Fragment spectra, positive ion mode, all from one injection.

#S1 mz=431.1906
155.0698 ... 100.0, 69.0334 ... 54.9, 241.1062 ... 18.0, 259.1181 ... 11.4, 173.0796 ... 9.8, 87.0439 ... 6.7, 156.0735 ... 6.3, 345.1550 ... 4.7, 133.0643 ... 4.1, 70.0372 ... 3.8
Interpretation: [M+H]+ of C20H30O10; best candidate, uncertain: CC1CC(=O)OC(C)CC(=O)OC(C)CC(=O)OC(C)CC(=O)OC(C)CC(=O)O1. Confidence 0.56. Retention time: 594 s.
Assigned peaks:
  69.0334 = C4H5O+
  87.0439 = C4H7O2+
  133.0643 = C9H9O+
  155.0698 = C8H11O3+
  241.1062 = C12H17O5+ loss of C8H14O5
  259.1181 = C12H19O6+ loss of C8H12O4
  345.1550 = C16H25O8+ loss of C4H6O2
Candidates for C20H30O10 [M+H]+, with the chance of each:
  56% CC1CC(=O)OC(C)CC(=O)OC(C)CC(=O)OC(C)CC(=O)OC(C)CC(=O)O1
  44% none of these

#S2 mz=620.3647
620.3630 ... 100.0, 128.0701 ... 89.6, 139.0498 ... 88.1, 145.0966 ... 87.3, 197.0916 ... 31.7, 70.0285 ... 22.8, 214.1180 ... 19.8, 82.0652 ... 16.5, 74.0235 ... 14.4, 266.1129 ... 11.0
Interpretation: Tentative composition C31H50N5O8+. This spectrum alone may not be enough to confirm it. Confidence 0.60. Retention time: 599 s.
Assigned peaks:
  70.0285 = C3H4NO+
  74.0235 = C2H4NO2+
  82.0652 = C5H8N+
  128.0701 = C6H10NO2+
  139.0498 = C6H7N2O2+
  145.0966 = C6H13N2O2+
  197.0916 = C9H13N2O3+
  214.1180 = C9H16N3O3+
  266.1129 = C12H16N3O4+
  620.3630 = precursor

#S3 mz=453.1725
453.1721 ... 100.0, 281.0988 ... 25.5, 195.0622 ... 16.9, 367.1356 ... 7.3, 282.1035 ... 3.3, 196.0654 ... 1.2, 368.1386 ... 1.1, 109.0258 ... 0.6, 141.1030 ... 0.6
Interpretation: [M+Na]+ of C20H30O10; best candidate, uncertain: CC1CC(=O)OC(C)CC(=O)OC(C)CC(=O)OC(C)CC(=O)OC(C)CC(=O)O1. Confidence 0.51. Retention time: 591 s.
Assigned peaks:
  195.0622 = C8H12NaO4+
  281.0988 = C12H18NaO6+ loss of C8H12O4
  367.1356 = C16H24NaO8+ loss of C4H6O2
  453.1721 = precursor
Candidates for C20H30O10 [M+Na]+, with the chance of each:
  51% CC1CC(=O)OC(C)CC(=O)OC(C)CC(=O)OC(C)CC(=O)OC(C)CC(=O)O1
  4% CCC1OC(=O)C(CC)OC(=O)C(CC)OC(=O)C(CC)OC(=O)C(CC)OC1=O
  45% none of these

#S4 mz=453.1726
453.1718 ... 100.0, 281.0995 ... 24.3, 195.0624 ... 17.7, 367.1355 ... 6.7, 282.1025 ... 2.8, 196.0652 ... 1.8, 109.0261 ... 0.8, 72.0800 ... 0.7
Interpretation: [M+Na]+ of C20H30O10; best candidate, uncertain: CC1CC(=O)OC(C)CC(=O)OC(C)CC(=O)OC(C)CC(=O)OC(C)CC(=O)O1. Confidence 0.51. Retention time: 593 s.
Assigned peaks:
  195.0624 = C8H12NaO4+
  281.0995 = C12H18NaO6+ loss of C8H12O4
  367.1355 = C16H24NaO8+ loss of C4H6O2
  453.1718 = precursor
Candidates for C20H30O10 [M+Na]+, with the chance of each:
  51% CC1CC(=O)OC(C)CC(=O)OC(C)CC(=O)OC(C)CC(=O)OC(C)CC(=O)O1
  4% CCC1OC(=O)C(CC)OC(=O)C(CC)OC(=O)C(CC)OC(=O)C(CC)OC1=O
  45% none of these

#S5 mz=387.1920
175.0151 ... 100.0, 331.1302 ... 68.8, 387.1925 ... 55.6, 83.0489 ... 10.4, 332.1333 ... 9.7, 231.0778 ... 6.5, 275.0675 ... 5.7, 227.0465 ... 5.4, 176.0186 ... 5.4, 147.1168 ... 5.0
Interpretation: Tentative composition C21H27N2O5+. A better scan would help confirm this. Retention time: 590 s.

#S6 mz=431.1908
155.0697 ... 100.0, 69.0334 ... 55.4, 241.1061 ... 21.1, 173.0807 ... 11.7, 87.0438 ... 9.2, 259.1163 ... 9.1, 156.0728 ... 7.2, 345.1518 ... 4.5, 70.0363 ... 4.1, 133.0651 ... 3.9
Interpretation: [M+H]+ of C20H30O10; best candidate, uncertain: CC1CC(=O)OC(C)CC(=O)OC(C)CC(=O)OC(C)CC(=O)OC(C)CC(=O)O1. Class: Carboxylic acids and derivatives. Confidence 0.56. Retention time: 593 s.
Assigned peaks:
  69.0334 = C4H5O+
  87.0438 = C4H7O2+
  155.0697 = C8H11O3+
  173.0807 = C8H13O4+
  241.1061 = C12H17O5+ loss of C8H14O5
Candidates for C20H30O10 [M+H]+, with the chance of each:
  56% CC1CC(=O)OC(C)CC(=O)OC(C)CC(=O)OC(C)CC(=O)OC(C)CC(=O)O1
  44% none of these

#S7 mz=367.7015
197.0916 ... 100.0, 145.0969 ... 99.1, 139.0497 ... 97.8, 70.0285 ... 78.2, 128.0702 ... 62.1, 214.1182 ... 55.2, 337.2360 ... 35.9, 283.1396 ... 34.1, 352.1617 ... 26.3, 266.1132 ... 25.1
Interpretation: Fragments with one fitting formula: 145.0969 C6H13N2O2+, 139.0497 C6H7N2O2+, 70.0285 C3H4NO+. Retention time: 600 s.

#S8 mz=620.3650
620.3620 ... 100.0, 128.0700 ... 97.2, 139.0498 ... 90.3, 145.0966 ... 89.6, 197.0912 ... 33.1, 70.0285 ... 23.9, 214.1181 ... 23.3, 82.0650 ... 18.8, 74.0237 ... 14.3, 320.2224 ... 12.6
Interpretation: Fragments with one fitting formula: 145.0966 C6H13N2O2+, 139.0498 C6H7N2O2+, 82.0650 C5H8N+, 74.0237 C2H4NO2+, 70.0285 C3H4NO+. Retention time: 601 s.

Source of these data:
Source: Burkholderia cenocepacia
MS platform: impact II
This injection: strain: J2315; medium: M9 minimal medium; extract: C18 SPE; method: positive mode, impact II
Project: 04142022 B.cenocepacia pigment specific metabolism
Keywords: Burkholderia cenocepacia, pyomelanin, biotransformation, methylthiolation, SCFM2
